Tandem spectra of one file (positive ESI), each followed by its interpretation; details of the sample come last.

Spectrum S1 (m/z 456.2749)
99.0814 / 4.5% C6H11O+
107.0853 / 2.9%
122.0378 / 3.3%
122.0600 / 5.7% C7H8NO+
125.0605 / 5.1% C7H9O2+
131.0855 / 3.7%
134.0599 / 3.9%
137.0601 / 25.9%
138.0636 / 5.1%
140.0697 / 15.0%
148.0789 / 2.5%
152.0716 / 6.5% C8H10NO2+
153.0544 / 11.2% C8H9O3+
160.0794 / 2.9%
168.1033 / 10.7%
174.1290 / 4.1% C12H16N+
177.0564 / 3.9%
178.0877 / 3.7%
190.1247 / 3.4%
192.1392 / 13.5% C12H18NO+
194.1185 / 2.9%
202.1220 / 14.2% C13H16NO+
220.1335 / 42.9% C13H18NO2+
221.1339 / 8.1% C17H17+
238.1436 / 100.0% C13H20NO3+
239.1468 / 13.2%
240.1461 / 3.5%
246.1506 / 4.6%
272.1312 / 4.8%
302.2123 / 8.7% C19H28NO2+
352.1937 / 5.3%
370.1987 / 24.8%
371.2094 / 8.4%
438.2646 / 24.9% C27H36NO4+
439.2674 / 7.0%
456.2751 / 3.2% C27H38NO5+ (precursor)
Result: Ion formula probably C27H38NO5+. RT = 6.3 min

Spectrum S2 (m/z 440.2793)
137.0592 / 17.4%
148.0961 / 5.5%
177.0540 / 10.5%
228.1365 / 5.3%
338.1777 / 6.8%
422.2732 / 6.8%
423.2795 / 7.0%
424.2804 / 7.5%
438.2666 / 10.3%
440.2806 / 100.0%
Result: Ion formula probably C27H38NO4+. RT = 5.3 min

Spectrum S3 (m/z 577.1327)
107.0492 / 10.6% C7H7O+
123.0457 / 15.0%
139.0388 / 97.5% C7H7O3+
151.0397 / 51.7% C8H7O3+
153.0171 / 24.2%
163.0385 / 10.7% C9H7O3+
235.0752 / 10.1% C16H11O2+
241.0504 / 88.1% C14H9O4+
242.0543 / 14.3%
245.0464 / 9.1%
249.0532 / 41.9%
251.0311 / 10.8%
251.0706 / 20.5% C16H11O3+
257.0852 / 13.6%
275.0711 / 24.9% C18H11O3+
277.0477 / 15.0%
281.0497 / 14.8%
287.0654 / 9.1%
291.0643 / 21.7%
315.0641 / 16.6%
319.0630 / 13.9%
343.0590 / 37.7%
344.0637 / 9.8%
349.0676 / 30.5%
350.0797 / 13.7% C20H14O6+•
361.0728 / 100.0%
362.0733 / 17.7%
377.0666 / 17.2% C21H13O7+
379.0811 / 92.4% C21H15O7+
380.0828 / 29.1%
407.0779 / 48.3% C22H15O8+
408.0793 / 16.1%
425.0856 / 15.6%
527.0970 / 8.0% C29H19O10+
545.1121 / 39.7%
546.1049 / 16.9%
Result: Ion formula probably C30H25O12+. RT = 4.4 min

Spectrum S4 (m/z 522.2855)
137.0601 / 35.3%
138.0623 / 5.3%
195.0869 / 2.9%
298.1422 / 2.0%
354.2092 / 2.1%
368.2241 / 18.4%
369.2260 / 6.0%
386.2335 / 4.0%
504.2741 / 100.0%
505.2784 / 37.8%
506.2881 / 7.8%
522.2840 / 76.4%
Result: Ion formula probably C26H45NNaO6S+. RT = 5.2 min

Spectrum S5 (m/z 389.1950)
122.0342 / 2.2%
123.0467 / 2.5%
137.0600 / 100.0%
138.0633 / 4.8%
145.0300 / 4.7%
151.0403 / 2.9%
151.0752 / 2.3%
177.0552 / 12.4% C10H9O3+
179.0710 / 3.3%
195.1415 / 2.7%
223.1328 / 5.6% C13H19O3+
257.0781 / 4.4%
272.1002 / 2.5%
273.1118 / 2.9%
274.1150 / 2.3%
328.1657 / 9.0%
329.1666 / 2.1%
371.1866 / 20.7% C22H27O5+
372.1925 / 6.9%
387.2188 / 2.6%
Result: Ion C22H29O6+, likely [M+H]+ of C22H28O6; structure open. RT = 6.2 min

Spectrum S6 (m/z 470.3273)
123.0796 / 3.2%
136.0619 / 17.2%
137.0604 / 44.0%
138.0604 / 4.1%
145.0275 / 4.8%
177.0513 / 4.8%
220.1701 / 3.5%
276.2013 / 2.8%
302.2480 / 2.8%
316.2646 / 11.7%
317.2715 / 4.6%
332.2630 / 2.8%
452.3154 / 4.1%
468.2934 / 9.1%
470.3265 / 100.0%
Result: Fragments with one fitting formula: 136.0619 C5H6N5+. RT = 6.4 min

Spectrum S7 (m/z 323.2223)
103.0560 / 5.6%
122.0363 / 2.5%
127.1101 / 2.4%
131.0496 / 37.2% C9H7O+
132.0498 / 5.0%
137.0598 / 100.0%
138.0622 / 5.7%
145.0657 / 4.9% C10H9O+
163.0761 / 11.0% C10H11O2+
177.0565 / 2.9%
177.0910 / 8.2% C11H13O2+
179.0700 / 3.8%
Result: Tentatively 8-Gingerol, CCCCCCCC(O)CC(=O)CCc1ccc(O)c(OC)c1 (C19H30O4, [M+H]+). RT = 6.5 min.
Structure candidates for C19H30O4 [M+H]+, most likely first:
0.50 8-Gingerol, CCCCCCCC(O)CC(=O)CCc1ccc(O)c(OC)c1
0.03 5-hydroxy-1-(3-hydroxy-4-methoxyphenyl)dodecan-3-one, CCCCCCCC(O)CC(=O)CCc1ccc(OC)c(O)c1
0.03 4-hydroxy-1-(4-hydroxy-3-methoxyphenyl)dodecan-3-one, CCCCCCCCC(O)C(=O)CCc1ccc(O)c(OC)c1
0.44 none of these

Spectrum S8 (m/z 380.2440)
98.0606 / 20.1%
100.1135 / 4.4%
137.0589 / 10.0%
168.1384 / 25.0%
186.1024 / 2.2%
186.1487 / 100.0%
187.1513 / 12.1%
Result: Fragments with one fitting formula: 168.1384 C10H18NO+, 98.0606 C5H8NO+. Ranked ion formulas (unconfirmed): C21H34NO5+, score 0.49. RT = 4.5 min

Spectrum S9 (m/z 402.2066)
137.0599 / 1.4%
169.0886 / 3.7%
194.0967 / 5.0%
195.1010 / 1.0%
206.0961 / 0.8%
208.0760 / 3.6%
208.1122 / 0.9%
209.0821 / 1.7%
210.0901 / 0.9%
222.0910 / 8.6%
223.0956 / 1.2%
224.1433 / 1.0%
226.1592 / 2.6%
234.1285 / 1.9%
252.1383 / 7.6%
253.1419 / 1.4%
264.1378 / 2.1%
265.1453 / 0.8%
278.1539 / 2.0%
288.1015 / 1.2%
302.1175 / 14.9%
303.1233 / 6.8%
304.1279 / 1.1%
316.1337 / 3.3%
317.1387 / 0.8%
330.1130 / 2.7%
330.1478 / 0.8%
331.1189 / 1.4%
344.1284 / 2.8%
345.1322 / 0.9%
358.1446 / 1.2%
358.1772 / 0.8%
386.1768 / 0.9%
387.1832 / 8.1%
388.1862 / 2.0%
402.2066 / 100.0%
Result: Ranked ion formulas (unconfirmed): C26H28NO3+, score 0.81. If right, neutral C26H27NO3, [M+H]+. If C26H28NO3+: main product ions: 386.1768 C25H24NO3+, 358.1446 C23H20NO3+, 344.1284 C22H18NO3+, 330.1130 C21H16NO3+, 316.1337 C21H18NO2+, 302.1175 C20H16NO2+, 288.1015 C19H14NO2+, 278.1539 C19H20NO+, 252.1383 C17H18NO+, 234.1285 C17H16N+, 226.1592 C16H20N+, 224.1433 C16H18N+, 222.0910 C15H12NO+, 208.1122 C15H14N+, 208.0760 C14H10NO+, 206.0961 C15H12N+, 194.0967 C14H12N+. RT = 6.2 min

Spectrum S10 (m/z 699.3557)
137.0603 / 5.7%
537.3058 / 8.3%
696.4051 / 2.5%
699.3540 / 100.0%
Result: Ion formula probably C33H56NaO14+. RT = 6.5 min

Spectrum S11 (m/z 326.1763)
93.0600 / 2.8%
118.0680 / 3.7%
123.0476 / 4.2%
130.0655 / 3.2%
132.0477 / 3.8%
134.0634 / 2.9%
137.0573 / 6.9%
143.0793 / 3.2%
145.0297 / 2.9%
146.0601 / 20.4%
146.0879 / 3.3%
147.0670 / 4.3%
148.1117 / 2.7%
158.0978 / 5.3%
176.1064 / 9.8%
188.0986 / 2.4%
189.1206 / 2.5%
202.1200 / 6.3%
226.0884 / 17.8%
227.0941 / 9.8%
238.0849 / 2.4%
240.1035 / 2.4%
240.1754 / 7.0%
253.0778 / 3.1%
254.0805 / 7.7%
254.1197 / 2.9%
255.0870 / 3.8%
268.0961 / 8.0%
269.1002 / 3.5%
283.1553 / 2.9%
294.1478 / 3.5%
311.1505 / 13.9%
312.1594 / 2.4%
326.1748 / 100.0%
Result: Losses from the precursor: C3H2O3 to 240.1754. Fragments with one fitting formula: 147.0670 C7H7N4+, 130.0655 C9H8N+. RT = 5.4 min

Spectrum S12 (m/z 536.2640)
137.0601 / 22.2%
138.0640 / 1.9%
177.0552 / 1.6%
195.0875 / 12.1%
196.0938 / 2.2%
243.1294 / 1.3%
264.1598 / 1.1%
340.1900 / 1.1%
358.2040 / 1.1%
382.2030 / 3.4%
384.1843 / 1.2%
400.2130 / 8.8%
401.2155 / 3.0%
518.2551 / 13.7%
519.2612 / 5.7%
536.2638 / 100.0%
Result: Losses from the precursor: H2O to 518.2551. RT = 5.1 min

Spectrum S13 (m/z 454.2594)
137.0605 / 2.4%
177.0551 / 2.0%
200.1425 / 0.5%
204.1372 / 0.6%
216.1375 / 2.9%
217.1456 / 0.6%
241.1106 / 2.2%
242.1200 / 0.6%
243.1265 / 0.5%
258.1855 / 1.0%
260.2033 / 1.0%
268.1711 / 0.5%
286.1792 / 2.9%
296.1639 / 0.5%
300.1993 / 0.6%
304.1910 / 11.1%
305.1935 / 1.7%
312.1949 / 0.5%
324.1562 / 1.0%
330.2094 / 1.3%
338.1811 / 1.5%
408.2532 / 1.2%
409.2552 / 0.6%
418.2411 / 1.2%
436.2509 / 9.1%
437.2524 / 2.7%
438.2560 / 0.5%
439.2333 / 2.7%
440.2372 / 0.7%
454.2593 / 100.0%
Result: Ion formula probably C27H36NO5+. RT = 5.3 min

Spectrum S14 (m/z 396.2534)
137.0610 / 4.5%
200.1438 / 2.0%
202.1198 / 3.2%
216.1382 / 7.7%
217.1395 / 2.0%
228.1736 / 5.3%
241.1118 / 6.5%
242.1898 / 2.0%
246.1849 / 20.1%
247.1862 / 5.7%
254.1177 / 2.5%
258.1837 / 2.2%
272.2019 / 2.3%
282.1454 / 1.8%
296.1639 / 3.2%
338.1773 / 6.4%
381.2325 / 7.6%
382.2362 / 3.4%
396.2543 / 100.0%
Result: Ion formula probably C25H34NO3+. RT = 6.2 min

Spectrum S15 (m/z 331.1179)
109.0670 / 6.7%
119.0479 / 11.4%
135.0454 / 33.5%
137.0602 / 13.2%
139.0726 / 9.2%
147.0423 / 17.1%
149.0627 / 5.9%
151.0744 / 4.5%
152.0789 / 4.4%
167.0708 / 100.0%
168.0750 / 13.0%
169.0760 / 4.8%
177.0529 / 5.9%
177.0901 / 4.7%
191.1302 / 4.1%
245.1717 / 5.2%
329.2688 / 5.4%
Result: Fragments with one fitting formula: 167.0708 C9H11O3+. RT = 5.9 min

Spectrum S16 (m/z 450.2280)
137.0599 / 12.8%
138.0606 / 0.7%
201.0780 / 0.6%
214.0869 / 2.7% C13H12NO2+
215.0931 / 3.8%
226.0835 / 0.7%
242.0812 / 1.3% C14H12NO3+
242.1154 / 0.7%
243.0819 / 0.8%
255.0876 / 0.9%
256.0964 / 3.3% C15H14NO3+
256.1291 / 1.0%
257.1004 / 1.9%
270.1142 / 2.7%
270.1458 / 1.8% C14H22O5+•
271.1125 / 0.8% C20H15O+
284.1310 / 0.9%
294.1515 / 0.8%
296.1664 / 1.1%
298.1433 / 3.0% C18H20NO3+
299.1519 / 0.8%
300.1585 / 2.0%
301.1674 / 0.8%
312.1593 / 6.0% C19H22NO3+
313.1624 / 1.4%
314.1748 / 11.6% C19H24NO3+
315.1778 / 2.9%
316.1754 / 0.6%
326.1774 / 1.3%
352.1511 / 1.3%
364.1182 / 1.1% C21H18NO5+
392.1467 / 1.1%
432.2133 / 1.5%
434.2017 / 1.4%
435.2033 / 1.7%
450.2274 / 100.0% C27H32NO5+ (precursor)
Result: Ion formula probably C27H32NO5+. RT = 5.7 min

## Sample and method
Source given for the study: food metagenome
Mass spectrometer: maXis
Preparation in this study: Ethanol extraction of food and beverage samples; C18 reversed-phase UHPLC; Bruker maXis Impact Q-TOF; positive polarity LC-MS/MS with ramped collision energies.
Material: food and beverage
Extract: ethanol
Method: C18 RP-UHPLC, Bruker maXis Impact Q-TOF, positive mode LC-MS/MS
Study: Global Foodomics dataset 3500
Keywords: food
